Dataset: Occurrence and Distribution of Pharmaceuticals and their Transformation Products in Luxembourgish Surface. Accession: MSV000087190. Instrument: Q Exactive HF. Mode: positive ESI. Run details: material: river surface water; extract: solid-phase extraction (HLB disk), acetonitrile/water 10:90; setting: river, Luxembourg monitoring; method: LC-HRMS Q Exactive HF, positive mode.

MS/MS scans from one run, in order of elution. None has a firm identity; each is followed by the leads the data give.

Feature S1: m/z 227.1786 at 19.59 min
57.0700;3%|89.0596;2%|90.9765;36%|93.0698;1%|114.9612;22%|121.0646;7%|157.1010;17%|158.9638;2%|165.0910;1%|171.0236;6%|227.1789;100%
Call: Composition C17H23+; not identified further. This scan alone may not settle the call.

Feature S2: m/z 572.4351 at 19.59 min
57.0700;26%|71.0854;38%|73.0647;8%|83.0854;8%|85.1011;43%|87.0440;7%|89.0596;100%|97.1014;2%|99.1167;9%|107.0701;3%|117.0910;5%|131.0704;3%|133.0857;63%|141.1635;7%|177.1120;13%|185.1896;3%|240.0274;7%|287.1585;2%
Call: [M+NH4]+ of C28H58O10; a weak lead is CCCCCCCCCCOCCOCCOCCOCCOCCOCCOCCOCCOCCO or something close to it. Likely class: Organooxygen compounds. Estimated probability 0.53.
Structure candidates for C28H58O10 [M+NH4]+, most likely first: CCCCCCCCCCOCCOCCOCCOCCOCCOCCOCCOCCOCCO: 0.53; CC(C)CCCCCCCOCCOCCOCCOCCOCCOCCOCCOCCOCCO: 0.04; not listed: 0.43
Annotated peaks: m/z 57.0700 C4H9+; m/z 71.0854 C5H11+; m/z 73.0647 C4H9O+; m/z 83.0854 C6H11+; m/z 85.1011 C6H13+; m/z 87.0440 C4H7O2+; m/z 89.0596 C4H9O2+; m/z 99.1167 C7H15+; m/z 117.0910 C6H13O2+; m/z 133.0857 C6H13O3+; m/z 141.1635 C10H21+; m/z 177.1120 C8H17O4+

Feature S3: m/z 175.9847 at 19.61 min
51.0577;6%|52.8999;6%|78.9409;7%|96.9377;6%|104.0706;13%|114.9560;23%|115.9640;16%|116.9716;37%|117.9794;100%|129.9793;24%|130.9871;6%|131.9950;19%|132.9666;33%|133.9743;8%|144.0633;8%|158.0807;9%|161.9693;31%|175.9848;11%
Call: Reads as inorganic or metal-containing ion. Estimated probability 0.80.

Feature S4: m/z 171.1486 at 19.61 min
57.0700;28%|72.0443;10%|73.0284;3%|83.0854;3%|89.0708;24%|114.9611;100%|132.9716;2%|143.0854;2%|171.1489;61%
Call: Best ion formula, uncertain: C9H19N2O+.

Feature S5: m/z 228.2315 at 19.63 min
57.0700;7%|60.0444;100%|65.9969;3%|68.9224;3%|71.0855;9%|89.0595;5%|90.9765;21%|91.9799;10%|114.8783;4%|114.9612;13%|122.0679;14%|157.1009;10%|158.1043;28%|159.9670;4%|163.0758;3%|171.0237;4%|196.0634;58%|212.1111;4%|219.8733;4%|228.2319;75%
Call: Likely formula C14H29NO ([M+H]+, ion C14H30NO+).

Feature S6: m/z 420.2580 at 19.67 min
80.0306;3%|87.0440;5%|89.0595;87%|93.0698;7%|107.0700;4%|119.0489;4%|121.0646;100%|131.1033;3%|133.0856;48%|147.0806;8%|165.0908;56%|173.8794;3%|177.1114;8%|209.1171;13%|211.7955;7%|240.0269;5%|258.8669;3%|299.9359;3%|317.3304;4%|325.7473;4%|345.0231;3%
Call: [M+NH4]+ of C20H34O8, probably OCCOCCOCCOCCOCCOCCOCCOc1ccccc1. Estimated probability 0.77.
Structure candidates for C20H34O8 [M+NH4]+, most likely first: OCCOCCOCCOCCOCCOCCOCCOc1ccccc1: 0.77; not listed: 0.23
Annotated peaks: m/z 87.0440 C4H7O2+; m/z 89.0595 C4H9O2+ (piece *CCOCCO); m/z 93.0698 C7H9+; m/z 107.0700 C4H11O3+ (piece *OCCOCCO); m/z 121.0646 C8H9O+ (piece *CCOc1ccccc1); m/z 133.0856 C6H13O3+ (piece *CCOCCOCCO); m/z 147.0806 C10H11O+; m/z 165.0908 C10H13O2+ (piece *CCOCCOc1ccccc1); m/z 177.1114 C8H17O4+ (piece *CCOCCOCCOCCO); m/z 209.1171 C12H17O3+ (piece *CCOCCOCCOc1ccccc1)

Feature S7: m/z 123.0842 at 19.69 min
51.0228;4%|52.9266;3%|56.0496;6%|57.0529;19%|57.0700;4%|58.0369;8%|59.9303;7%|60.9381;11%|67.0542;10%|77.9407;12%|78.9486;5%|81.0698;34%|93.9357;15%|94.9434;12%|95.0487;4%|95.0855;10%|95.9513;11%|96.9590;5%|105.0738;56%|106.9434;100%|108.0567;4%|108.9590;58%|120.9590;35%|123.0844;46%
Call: Reads as inorganic or metal-containing ion. This scan alone may not settle the call. Estimated probability 0.78.

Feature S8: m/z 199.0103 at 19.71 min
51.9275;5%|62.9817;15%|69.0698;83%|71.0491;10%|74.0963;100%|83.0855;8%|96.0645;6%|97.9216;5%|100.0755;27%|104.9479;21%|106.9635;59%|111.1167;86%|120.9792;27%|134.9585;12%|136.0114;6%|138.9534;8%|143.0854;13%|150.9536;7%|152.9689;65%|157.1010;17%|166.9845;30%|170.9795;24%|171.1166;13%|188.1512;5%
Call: Probably not a sample metabolite as such: nickel adduct ion, NiC4H13O5+. This scan alone may not settle the call. Estimated probability 0.72.
